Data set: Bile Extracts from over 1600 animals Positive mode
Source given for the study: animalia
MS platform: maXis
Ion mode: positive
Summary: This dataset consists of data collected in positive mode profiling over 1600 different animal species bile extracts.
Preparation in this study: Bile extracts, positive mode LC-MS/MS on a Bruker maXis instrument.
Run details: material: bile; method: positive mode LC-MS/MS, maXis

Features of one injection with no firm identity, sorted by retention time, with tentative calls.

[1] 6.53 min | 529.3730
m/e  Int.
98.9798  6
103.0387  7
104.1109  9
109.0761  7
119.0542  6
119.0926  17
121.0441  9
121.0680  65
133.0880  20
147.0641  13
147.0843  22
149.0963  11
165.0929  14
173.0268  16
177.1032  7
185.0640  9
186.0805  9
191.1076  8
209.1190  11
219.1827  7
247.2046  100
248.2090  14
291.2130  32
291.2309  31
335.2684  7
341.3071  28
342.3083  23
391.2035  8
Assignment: Small ions: 109.0761 C6H9N2+, 103.0387 C4H7O3+.

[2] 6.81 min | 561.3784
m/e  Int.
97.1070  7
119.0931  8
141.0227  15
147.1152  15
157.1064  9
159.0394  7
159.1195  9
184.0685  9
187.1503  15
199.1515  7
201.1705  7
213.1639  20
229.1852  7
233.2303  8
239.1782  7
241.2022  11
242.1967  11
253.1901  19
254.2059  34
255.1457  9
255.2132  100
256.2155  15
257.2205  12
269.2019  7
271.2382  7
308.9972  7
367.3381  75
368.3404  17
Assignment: Tentative composition C33H53O7+. This scan alone may not settle the call.

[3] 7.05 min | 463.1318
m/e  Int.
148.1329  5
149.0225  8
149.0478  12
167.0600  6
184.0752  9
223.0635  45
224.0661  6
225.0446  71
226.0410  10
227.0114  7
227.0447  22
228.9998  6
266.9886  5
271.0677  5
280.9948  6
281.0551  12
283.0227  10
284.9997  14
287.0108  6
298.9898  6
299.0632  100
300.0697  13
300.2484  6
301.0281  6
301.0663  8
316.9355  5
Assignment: Likely siloxane background ion.

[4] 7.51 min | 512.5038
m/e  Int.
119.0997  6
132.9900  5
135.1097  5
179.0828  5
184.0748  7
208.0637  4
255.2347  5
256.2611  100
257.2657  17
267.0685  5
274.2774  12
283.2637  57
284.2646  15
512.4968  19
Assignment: Ion formula C32H66NO3+; adduct and structure open. This scan alone may not settle the call.

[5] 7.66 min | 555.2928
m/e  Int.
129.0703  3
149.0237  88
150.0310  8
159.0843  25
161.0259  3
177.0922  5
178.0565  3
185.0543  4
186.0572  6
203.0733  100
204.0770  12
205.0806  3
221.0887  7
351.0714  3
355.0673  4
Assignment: Ion formula C32H43O8+; adduct and structure open. This ion alone may not settle the call. Some main peaks are unassigned, so the spectrum may be mixed.

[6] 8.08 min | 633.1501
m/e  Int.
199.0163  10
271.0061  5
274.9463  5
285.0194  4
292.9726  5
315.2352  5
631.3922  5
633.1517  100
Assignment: Likely siloxane background ion. This scan alone may not settle the call.

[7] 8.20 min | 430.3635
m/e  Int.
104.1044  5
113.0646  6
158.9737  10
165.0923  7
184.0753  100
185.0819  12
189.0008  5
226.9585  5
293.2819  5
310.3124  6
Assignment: Small ions: 165.0923 C10H13O2+. Ranked ion formulas (unconfirmed): C23H48N3O4+, score 0.35; C28H48NO2+, score 0.20.

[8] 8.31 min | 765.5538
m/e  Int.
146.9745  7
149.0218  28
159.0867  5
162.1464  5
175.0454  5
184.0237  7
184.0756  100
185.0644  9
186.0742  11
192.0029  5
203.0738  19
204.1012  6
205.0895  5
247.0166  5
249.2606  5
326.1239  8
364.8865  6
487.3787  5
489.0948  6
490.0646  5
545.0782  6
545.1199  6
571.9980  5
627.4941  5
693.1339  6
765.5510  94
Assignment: A weak lead: SM 38:6;O3, C43H77N2O7P, [M+H]+.
Assigned peaks: 184.0756: C12H10NO+ | 204.1012: C12H14NO2+ | 765.5510: C43H78N2O7P+ (precursor)
